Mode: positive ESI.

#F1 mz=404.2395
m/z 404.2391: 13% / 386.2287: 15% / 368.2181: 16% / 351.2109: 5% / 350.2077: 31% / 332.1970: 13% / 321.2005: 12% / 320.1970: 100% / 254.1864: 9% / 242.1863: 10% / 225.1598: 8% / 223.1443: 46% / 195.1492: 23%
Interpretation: Likely formula C18H33N3O7 ([M+H]+, ion C18H34N3O7+). Retention time: 0.6 min.
Fragment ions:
  195.1492 C11H19N2O+
  223.1443 C12H19N2O2+
  225.1598 C12H21N2O2+
  242.1863 C12H24N3O2+
  254.1864 C13H24N3O2+
  320.1970 C17H26N3O3+ (CH8O4 lost)
  332.1970 C18H26N3O3+ (H8O4 lost)
  350.2077 C18H28N3O4+ (3 H2O lost)
  368.2181 C18H30N3O5+ (2 H2O lost)
  386.2287 C18H32N3O6+ (H2O lost)
  404.2391 C18H34N3O7+ precursor

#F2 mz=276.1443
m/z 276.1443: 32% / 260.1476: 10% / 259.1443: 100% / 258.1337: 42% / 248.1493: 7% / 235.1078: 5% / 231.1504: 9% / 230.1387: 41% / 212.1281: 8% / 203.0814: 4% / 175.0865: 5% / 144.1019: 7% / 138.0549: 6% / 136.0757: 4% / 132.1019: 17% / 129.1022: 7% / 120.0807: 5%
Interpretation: Tentative composition C12H22NO6+. This scan alone may not settle the call. Retention time: 0.6 min.

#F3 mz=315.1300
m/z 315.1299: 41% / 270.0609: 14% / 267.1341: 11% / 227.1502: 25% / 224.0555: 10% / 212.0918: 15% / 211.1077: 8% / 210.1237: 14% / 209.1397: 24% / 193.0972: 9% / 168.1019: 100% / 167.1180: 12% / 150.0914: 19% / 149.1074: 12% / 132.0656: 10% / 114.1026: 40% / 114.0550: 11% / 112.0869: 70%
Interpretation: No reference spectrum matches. Formula candidates: C12H19N4O6+ 0.53. If right, neutral C12H18N4O6, [M+H]+. Assuming C12H19N4O6+: peaks explained: 227.1502 C10H19N4O2+, 224.0555 C10H10NO5+, 212.0918 C10H14NO4+, 211.1077 C10H15N2O3+, 210.1237 C10H16N3O2+, 209.1397 C10H17N4O+, 193.0972 C10H13N2O2+, 168.1019 C9H14NO2+, 167.1180 C9H15N2O+, 150.0914 C9H12NO+, 149.1074 C9H13N2+, 132.0656 C5H10NO3+, 114.1026 C5H12N3+, 114.0550 C5H8NO2+, 112.0869 C5H10N3+. Retention time: 0.6 min.

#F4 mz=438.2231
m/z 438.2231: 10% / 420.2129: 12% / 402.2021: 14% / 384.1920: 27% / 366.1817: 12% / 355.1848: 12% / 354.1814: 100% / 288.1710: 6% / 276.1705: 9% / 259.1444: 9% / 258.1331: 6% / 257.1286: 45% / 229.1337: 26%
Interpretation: Likely formula C21H31N3O7 ([M+H]+, ion C21H32N3O7+). Retention time: 0.6 min.
Fragment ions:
  229.1337 C14H17N2O+
  257.1286 C15H17N2O2+
  259.1444 C15H19N2O2+
  276.1705 C15H22N3O2+
  288.1710 C16H22N3O2+
  354.1814 C20H24N3O3+ (CH8O4 lost)
  366.1817 C21H24N3O3+ (H8O4 lost)
  384.1920 C21H26N3O4+ (3 H2O lost)
  402.2021 C21H28N3O5+ (2 H2O lost)
  420.2129 C21H30N3O6+ (H2O lost)
  438.2231 C21H32N3O7+ precursor

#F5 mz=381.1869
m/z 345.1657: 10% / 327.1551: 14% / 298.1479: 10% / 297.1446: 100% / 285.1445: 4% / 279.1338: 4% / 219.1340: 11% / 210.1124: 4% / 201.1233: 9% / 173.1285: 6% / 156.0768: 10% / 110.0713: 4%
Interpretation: Likely formula C15H28N2O9 ([M+H]+, ion C15H29N2O9+). Retention time: 0.6 min.
Fragment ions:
  173.1285 C8H17N2O2+
  201.1233 C9H17N2O3+
  219.1340 C9H19N2O4+
  279.1338 C14H19N2O4+
  285.1445 C13H21N2O5+ (C2H8O4 lost)
  297.1446 C14H21N2O5+ (CH8O4 lost)
  327.1551 C15H23N2O6+ (3 H2O lost)
  345.1657 C15H25N2O7+ (2 H2O lost)

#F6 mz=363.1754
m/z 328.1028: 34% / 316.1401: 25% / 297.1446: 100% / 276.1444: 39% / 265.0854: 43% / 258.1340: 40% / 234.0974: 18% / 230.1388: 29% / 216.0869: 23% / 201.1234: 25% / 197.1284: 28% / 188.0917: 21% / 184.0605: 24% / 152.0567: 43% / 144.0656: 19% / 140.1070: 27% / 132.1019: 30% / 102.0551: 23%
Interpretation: Tentative composition C15H27N2O8+. Retention time: 0.7 min.
Fragment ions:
  102.0551 C4H8NO2+
  132.1019 C6H14NO2+
  140.1070 C8H14NO+
  144.0656 C6H10NO3+
  184.0605 C8H10NO4+
  188.0917 C8H14NO4+
  197.1284 C10H17N2O2+
  201.1234 C9H17N2O3+
  216.0869 C9H14NO5+
  230.1388 C11H20NO4+
  234.0974 C9H16NO6+
  258.1340 C12H20NO5+
  276.1444 C12H22NO6+ (C3H5NO2 lost)
  297.1446 C14H21N2O5+ (CH6O3 lost)
  316.1401 C14H22NO7+ (CH5NO lost)

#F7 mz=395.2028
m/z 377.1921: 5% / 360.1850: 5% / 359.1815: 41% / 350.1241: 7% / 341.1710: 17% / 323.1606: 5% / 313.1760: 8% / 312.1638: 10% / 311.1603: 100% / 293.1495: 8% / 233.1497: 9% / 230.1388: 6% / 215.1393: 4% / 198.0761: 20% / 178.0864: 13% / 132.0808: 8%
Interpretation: Tentative composition C16H31N2O9+. Retention time: 0.7 min.
Fragment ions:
  132.0808 C9H10N+
  178.0864 C10H12NO2+
  198.0761 C9H12NO4+
  215.1393 C10H19N2O3+
  230.1388 C11H20NO4+
  233.1497 C10H21N2O4+
  293.1495 C15H21N2O4+
  311.1603 C15H23N2O5+ (CH8O4 lost)
  313.1760 C15H25N2O5+ (CH6O4 lost)
  323.1606 C16H23N2O5+ (H8O4 lost)
  341.1710 C16H25N2O6+ (3 H2O lost)
  359.1815 C16H27N2O7+ (2 H2O lost)
  377.1921 C16H29N2O8+ (H2O lost)

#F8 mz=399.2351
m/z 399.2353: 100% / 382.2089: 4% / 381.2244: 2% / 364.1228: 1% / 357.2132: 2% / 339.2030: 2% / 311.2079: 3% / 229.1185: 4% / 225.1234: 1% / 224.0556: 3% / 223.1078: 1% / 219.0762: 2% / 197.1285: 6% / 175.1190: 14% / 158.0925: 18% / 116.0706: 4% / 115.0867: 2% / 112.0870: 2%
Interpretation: [M+H]+ of C17H30N6O5; a weak lead is CC(C)CC(NC(=O)C1CCC(=O)N1)C(=O)NC(CCCN=C(N)N)C(=O)O or something close to it. Retention time: 0.7 min.
Possible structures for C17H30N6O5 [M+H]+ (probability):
  CC(C)CC(NC(=O)C1CCC(=O)N1)C(=O)NC(CCCN=C(N)N)C(=O)O (0.14)
  none of these (0.86)
Fragment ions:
  112.0870 C5H10N3+
  115.0867 C5H11N2O+
  116.0706 C5H10NO2+
  158.0925 C6H12N3O2+
  175.1190 C6H15N4O2+
  197.1285 C10H17N2O2+
  219.0762 C11H11N2O3+
  223.1078 C11H15N2O3+
  224.0556 C10H10NO5+
  225.1234 C11H17N2O3+
  229.1185 C10H17N2O4+
  311.2079 C15H27N4O3+ (C2H4N2O2 lost)
  339.2030 C16H27N4O4+ (CH4N2O lost)
  357.2132 C16H29N4O5+ (CH2N2 lost)
  381.2244 C17H29N6O4+ (H2O lost)
  382.2089 C17H28N5O5+ (NH3 lost)
  399.2353 C17H31N6O5+ precursor

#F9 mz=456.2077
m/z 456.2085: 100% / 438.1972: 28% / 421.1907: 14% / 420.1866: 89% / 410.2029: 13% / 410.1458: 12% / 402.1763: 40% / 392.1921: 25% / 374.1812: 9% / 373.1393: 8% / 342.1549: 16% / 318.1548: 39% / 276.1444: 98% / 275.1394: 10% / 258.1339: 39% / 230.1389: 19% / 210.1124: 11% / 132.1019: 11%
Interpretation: Likely formula C18H33NO12 ([M+H]+, ion C18H34NO12+). Retention time: 0.7 min.
Possible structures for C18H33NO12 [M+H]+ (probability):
  CC(C)CC(NCC1(O)OCC(O)C(OC2OC(CO)C(O)C(O)C2O)C1O)C(=O)O (0.08)
  CCC(C)C(C(=O)O)N(CC1(O)OCC(O)C(O)C1O)CC1(O)OCC(O)C(O)C1O (in silico) (0.04)
  none of these (0.88)
Fragment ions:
  132.1019 C6H14NO2+
  210.1124 C11H16NO3+
  230.1389 C11H20NO4+
  258.1339 C12H20NO5+
  276.1444 C12H22NO6+
  318.1548 C14H24NO7+
  342.1549 C16H24NO7+
  374.1812 C17H28NO8+ (CH6O4 lost)
  392.1921 C17H30NO9+ (CH2O2 + H2O lost)
  402.1763 C18H28NO9+ (3 H2O lost)
  410.2029 C17H32NO10+ (CH2O2 lost)
  420.1866 C18H30NO10+ (2 H2O lost)
  438.1972 C18H32NO11+ (H2O lost)
  456.2085 C18H34NO12+ precursor

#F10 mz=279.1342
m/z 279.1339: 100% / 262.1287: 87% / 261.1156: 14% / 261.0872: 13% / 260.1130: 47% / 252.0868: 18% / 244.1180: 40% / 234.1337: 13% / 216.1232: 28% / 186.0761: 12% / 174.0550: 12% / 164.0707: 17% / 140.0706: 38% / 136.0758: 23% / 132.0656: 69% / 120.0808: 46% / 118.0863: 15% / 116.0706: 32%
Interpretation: Likely formula C14H18N2O4 ([M+H]+, ion C14H19N2O4+). Class: Carboxylic acids and derivatives. Retention time: 0.7 min.
Fragment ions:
  116.0706 C5H10NO2+
  118.0863 C5H12NO2+
  120.0808 C8H10N+
  132.0656 C5H10NO3+
  136.0758 C8H10NO+
  140.0706 C7H10NO2+
  164.0707 C9H10NO2+
  174.0550 C10H8NO2+
  186.0761 C8H12NO4+ (C6H7N lost)
  279.1339 C14H19N2O4+ precursor

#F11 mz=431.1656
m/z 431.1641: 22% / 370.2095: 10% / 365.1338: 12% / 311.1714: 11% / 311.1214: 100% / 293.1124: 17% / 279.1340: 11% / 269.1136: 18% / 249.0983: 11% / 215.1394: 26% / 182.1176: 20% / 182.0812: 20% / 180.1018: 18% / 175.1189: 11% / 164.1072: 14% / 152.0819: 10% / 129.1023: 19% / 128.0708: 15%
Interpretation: Likely formula C18H26N2O10 ([M+H]+, ion C18H27N2O10+). Class: Carboxylic acids and derivatives. This scan alone may not settle the call. Retention time: 0.7 min.
Fragment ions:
  128.0708 C6H10NO2+
  129.1023 C6H13N2O+
  164.1072 C10H14NO+
  180.1018 C10H14NO2+
  182.0812 C9H12NO3+
  182.1176 C10H16NO2+
  215.1394 C10H19N2O3+
  269.1136 C12H17N2O5+
  279.1340 C14H19N2O4+
  293.1124 C14H17N2O5+
  365.1338 C17H21N2O7+ (CH6O3 lost)
  431.1641 C18H27N2O10+ precursor

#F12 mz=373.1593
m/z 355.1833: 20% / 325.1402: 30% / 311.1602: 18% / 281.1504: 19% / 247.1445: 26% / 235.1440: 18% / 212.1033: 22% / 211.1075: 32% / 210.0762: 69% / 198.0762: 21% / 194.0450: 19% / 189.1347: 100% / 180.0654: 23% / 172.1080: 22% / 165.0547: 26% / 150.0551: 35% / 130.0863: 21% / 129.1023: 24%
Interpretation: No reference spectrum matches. Formula candidates: C15H22N6NaO4+ 0.14. Losses from the precursor: C6H10O5 to 211.1075. Low-mass fragments fit 172.1080 C7H14N3O2+, 130.0863 C6H12NO2+, 129.1023 C6H13N2O+. Retention time: 0.8 min.

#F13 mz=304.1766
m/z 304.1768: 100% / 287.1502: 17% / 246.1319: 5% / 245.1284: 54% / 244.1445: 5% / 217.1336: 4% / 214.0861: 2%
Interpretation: [M+H]+ of C15H21N5O2; a weak lead is N=C(N)NCCCC1NC(=O)C(Cc2ccccc2)NC1=O or something close to it. Class: Carboxylic acids and derivatives. Retention time: 0.9 min.
Possible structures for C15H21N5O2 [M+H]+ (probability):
  N=C(N)NCCCC1NC(=O)C(Cc2ccccc2)NC1=O (0.64)
  none of these (0.36)
Fragment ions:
  214.0861 C13H12NO2+ (C2H10N4 lost)
  217.1336 C13H17N2O+ (C2H5N3O lost)
  244.1445 C14H18N3O+ (CH4N2O lost)
  245.1284 C14H17N2O2+ (CH5N3 lost)
  287.1502 C15H19N4O2+ (NH3 lost)
  304.1768 C15H22N5O2+ precursor

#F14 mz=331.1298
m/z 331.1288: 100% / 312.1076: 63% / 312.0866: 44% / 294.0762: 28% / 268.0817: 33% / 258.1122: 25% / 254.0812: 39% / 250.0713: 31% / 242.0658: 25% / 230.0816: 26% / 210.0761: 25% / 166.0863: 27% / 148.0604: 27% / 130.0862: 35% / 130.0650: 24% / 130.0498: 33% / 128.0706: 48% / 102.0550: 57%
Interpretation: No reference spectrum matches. No confident formula. Low-mass fragments fit 130.0862 C6H12NO2+, 130.0650 C9H8N+, 130.0498 C5H8NO3+, 128.0706 C6H10NO2+, 102.0550 C4H8NO2+. Retention time: 0.9 min.

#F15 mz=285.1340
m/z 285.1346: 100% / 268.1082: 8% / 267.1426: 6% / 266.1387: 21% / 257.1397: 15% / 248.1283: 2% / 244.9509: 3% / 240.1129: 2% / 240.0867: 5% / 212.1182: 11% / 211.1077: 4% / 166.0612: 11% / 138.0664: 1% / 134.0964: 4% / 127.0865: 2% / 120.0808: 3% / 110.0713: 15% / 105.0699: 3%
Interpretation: Tentative composition C15H17N4O2+. Retention time: 0.9 min.
Possible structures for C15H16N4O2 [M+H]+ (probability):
  CYCLO(-HIS-PHE), O=C1NC(Cc2cnc[nH]2)C(=O)NC1Cc1ccccc1 (0.34)
  none of these (0.66)
Fragment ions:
  105.0699 C8H9+
  110.0713 C5H8N3+
  120.0808 C8H10N+
  127.0865 C6H11N2O+
  134.0964 C9H12N+
  138.0664 C6H8N3O+
  166.0612 C7H8N3O2+
  212.1182 C13H14N3+ (C2H3NO2 lost)
  240.1129 C14H14N3O+ (CH3NO lost)
  257.1397 C14H17N4O+ (CO lost)
  268.1082 C15H14N3O2+ (NH3 lost)
  285.1346 C15H17N4O2+ precursor

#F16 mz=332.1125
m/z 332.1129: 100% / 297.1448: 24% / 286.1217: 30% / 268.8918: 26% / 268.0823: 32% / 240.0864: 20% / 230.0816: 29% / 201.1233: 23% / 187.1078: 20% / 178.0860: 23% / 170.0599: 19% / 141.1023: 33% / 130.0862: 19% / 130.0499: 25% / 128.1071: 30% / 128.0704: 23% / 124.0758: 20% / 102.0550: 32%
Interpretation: Tentative composition C17H18NO6+. Retention time: 0.9 min.
Fragment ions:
  102.0550 C4H8NO2+
  124.0758 C7H10NO+
  128.0704 C6H10NO2+
  130.0499 C5H8NO3+
  130.0862 C6H12NO2+
  170.0599 C11H8NO+
  178.0860 C10H12NO2+
  230.0816 C13H12NO3+
  240.0864 C11H14NO5+ (C6H4O lost)
  268.0823 C12H14NO6+ (C5H4 lost)
  332.1129 C17H18NO6+ precursor

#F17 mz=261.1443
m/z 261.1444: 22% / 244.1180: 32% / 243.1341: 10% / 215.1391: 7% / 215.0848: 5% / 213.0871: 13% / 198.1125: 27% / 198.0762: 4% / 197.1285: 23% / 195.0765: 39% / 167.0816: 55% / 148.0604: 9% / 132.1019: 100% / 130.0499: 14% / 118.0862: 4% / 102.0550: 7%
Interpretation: [M+H]+ of C11H20N2O5; probably gamma-Glutamylleucine, CC(C)CC(NC(=O)CCC(N)C(=O)O)C(=O)O or a near isomer. Class: Carboxylic acids and derivatives. Retention time: 1.0 min.
Possible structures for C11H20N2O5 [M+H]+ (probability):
  gamma-Glutamylleucine, CC(C)CC(NC(=O)CCC(N)C(=O)O)C(=O)O (0.27)
  gamma-Glu-Ile, CCC(C)C(NC(=O)CCC(N)C(=O)O)C(=O)O (0.09)
  none of these (0.64)
Fragment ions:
  102.0550 C4H8NO2+
  118.0862 C5H12NO2+
  130.0499 C5H8NO3+
  132.1019 C6H14NO2+
  148.0604 C5H10NO4+
  167.0816 C8H11N2O2+ (C3H10O3 lost)
  195.0765 C9H11N2O3+ (C2H10O2 lost)
  197.1285 C10H17N2O2+ (CH2O2 + H2O lost)
  198.0762 C9H12NO4+ (C2H9NO lost)
  198.1125 C10H16NO3+ (CH5NO2 lost)
  213.0871 C9H13N2O4+ (C2H8O lost)
  215.1391 C10H19N2O3+ (CH2O2 lost)
  243.1341 C11H19N2O4+ (H2O lost)
  244.1180 C11H18NO5+ (NH3 lost)
  261.1444 C11H21N2O5+ precursor

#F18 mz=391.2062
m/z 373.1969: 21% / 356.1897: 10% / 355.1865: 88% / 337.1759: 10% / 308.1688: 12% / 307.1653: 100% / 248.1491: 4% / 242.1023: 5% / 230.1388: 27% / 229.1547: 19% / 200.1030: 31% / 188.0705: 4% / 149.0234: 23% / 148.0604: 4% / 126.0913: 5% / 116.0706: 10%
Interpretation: Tentative composition C17H31N2O8+. Retention time: 1.1 min.
Fragment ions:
  116.0706 C5H10NO2+
  126.0913 C7H12NO+
  148.0604 C5H10NO4+
  149.0234 C8H5O3+
  188.0705 C11H10NO2+
  229.1547 C11H21N2O3+
  230.1388 C11H20NO4+
  242.1023 C11H16NO5+
  248.1491 C11H22NO5+
  307.1653 C16H23N2O4+ (CH8O4 lost)
  337.1759 C17H25N2O5+ (3 H2O lost)
  355.1865 C17H27N2O6+ (2 H2O lost)
  373.1969 C17H29N2O7+ (H2O lost)

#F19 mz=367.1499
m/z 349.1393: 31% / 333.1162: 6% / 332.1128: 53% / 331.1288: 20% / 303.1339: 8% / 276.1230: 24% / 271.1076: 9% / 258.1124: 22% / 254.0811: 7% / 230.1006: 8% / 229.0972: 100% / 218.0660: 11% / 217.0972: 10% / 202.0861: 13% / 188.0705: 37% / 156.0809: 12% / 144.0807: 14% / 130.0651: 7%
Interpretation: [M+H]+ of C17H22N2O7; probably 1-beta-D-Glucopyranosyl-L-tryptophan, NC(Cc1cn(C2OC(CO)C(O)C(O)C2O)c2ccccc12)C(=O)O or a near isomer. Retention time: 1.1 min.
Possible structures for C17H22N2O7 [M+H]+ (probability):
  Tryptophan 2-C-mannoside, NC(Cc1c(C2OC(CO)C(O)C(O)C2O)[nH]c2ccccc12)C(=O)O (0.30)
  1-beta-D-Glucopyranosyl-L-tryptophan, NC(Cc1cn(C2OC(CO)C(O)C(O)C2O)c2ccccc12)C(=O)O (0.22)
  O=C(O)C1Cc2c([nH]c3ccccc23)C(C(O)C(O)C(O)C(O)CO)N1 (0.03)
  none of these (0.45)
Fragment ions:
  130.0651 C9H8N+
  144.0807 C10H10N+
  156.0809 C11H10N+
  188.0705 C11H10NO2+
  202.0861 C12H12NO2+
  217.0972 C12H13N2O2+
  218.0660 C8H12NO6+
  229.0972 C13H13N2O2+
  254.0811 C15H12NO3+
  258.1124 C15H16NO3+
  271.1076 C15H15N2O3+ (C2H8O4 lost)
  276.1230 C15H18NO4+ (C2H5NO3 lost)
  303.1339 C16H19N2O4+ (CH2O2 + H2O lost)
  331.1288 C17H19N2O5+ (2 H2O lost)
  332.1128 C17H18NO6+ (H2O + NH3 lost)
  349.1393 C17H21N2O6+ (H2O lost)

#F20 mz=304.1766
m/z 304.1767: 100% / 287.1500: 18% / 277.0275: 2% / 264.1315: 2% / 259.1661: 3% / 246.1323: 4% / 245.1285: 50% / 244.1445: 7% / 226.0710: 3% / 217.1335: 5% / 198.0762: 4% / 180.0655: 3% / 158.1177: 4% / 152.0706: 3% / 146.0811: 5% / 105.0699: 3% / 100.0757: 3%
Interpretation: [M+H]+ of C15H21N5O2; a weak lead is N=C(N)NCCCC1NC(=O)C(Cc2ccccc2)NC1=O or something close to it. Retention time: 1.2 min.
Possible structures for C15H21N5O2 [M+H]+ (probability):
  N=C(N)NCCCC1NC(=O)C(Cc2ccccc2)NC1=O (0.63)
  none of these (0.37)
Fragment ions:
  100.0757 C5H10NO+
  105.0699 C8H9+
  152.0706 C8H10NO2+
  158.1177 C8H16NO2+
  217.1335 C13H17N2O+ (C2H5N3O lost)
  244.1445 C14H18N3O+ (CH4N2O lost)
  245.1285 C14H17N2O2+ (CH5N3 lost)
  287.1500 C15H19N4O2+ (NH3 lost)
  304.1767 C15H22N5O2+ precursor

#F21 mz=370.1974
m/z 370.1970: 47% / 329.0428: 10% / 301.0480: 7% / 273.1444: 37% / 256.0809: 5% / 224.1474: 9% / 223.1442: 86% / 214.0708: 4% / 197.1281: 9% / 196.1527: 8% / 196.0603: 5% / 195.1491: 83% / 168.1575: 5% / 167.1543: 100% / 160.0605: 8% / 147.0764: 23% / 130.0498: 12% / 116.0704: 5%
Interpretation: Likely formula C17H27N3O6 ([M+H]+, ion C17H28N3O6+). Retention time: 1.4 min.
Fragment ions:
  116.0704 C5H10NO2+
  130.0498 C5H8NO3+
  147.0764 C5H11N2O3+
  160.0605 C6H10NO4+
  167.1543 C10H19N2+
  195.1491 C11H19N2O+
  196.0603 C9H10NO4+
  197.1281 C10H17N2O2+
  214.0708 C9H12NO5+
  223.1442 C12H19N2O2+
  256.0809 C11H14NO6+
  273.1444 C12H21N2O5+ (C5H7NO lost)
  370.1970 C17H28N3O6+ precursor

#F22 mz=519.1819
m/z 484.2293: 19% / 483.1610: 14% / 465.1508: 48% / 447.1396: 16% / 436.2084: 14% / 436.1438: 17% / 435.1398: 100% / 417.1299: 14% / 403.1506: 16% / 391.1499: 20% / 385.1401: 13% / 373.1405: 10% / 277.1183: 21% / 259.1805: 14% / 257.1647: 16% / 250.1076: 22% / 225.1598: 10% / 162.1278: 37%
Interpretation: Likely metal adduct ion. Retention time: 1.4 min.

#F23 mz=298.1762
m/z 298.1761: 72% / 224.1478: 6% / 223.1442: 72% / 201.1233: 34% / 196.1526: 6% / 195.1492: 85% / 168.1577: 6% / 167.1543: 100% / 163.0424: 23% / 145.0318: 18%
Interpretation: Tentative composition C14H24N3O4+. Retention time: 1.4 min.
Fragment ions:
  167.1543 C10H19N2+
  195.1492 C11H19N2O+
  201.1233 C9H17N2O3+ (C5H7NO lost)
  223.1442 C12H19N2O2+ (C2H5NO2 lost)
  298.1761 C14H24N3O4+ precursor

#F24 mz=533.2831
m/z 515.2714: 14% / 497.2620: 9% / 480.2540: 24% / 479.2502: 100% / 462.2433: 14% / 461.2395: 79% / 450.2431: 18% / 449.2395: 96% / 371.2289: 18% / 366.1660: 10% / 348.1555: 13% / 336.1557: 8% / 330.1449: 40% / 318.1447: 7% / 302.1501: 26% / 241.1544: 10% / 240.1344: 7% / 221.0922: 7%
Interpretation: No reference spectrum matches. No confident formula. Losses from the precursor: H2O to 515.2714, 3 H2O to 479.2502. Retention time: 1.6 min.

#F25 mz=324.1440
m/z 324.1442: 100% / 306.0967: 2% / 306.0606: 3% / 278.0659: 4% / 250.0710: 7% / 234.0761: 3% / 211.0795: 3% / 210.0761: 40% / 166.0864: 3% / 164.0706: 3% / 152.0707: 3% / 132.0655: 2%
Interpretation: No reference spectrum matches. Formula candidates: C16H22NO6+ 0.89. If right, neutral C16H21NO6, [M+H]+. Assuming C16H22NO6+: peaks explained: 250.0710 C12H12NO5+, 234.0761 C12H12NO4+, 210.0761 C10H12NO4+, 166.0864 C9H12NO2+, 164.0706 C9H10NO2+, 152.0707 C8H10NO2+, 132.0655 C5H10NO3+. Retention time: 1.6 min.

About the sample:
Source: Streptomyces atratus
MS platform: Q Exactive
Extract: methanol-water (1:1)
Strain: Streptomyces atratus
Medium: R2A
Method: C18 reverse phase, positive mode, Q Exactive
Material: culture supernatant
Project: Populus trees 153 microbial isolates
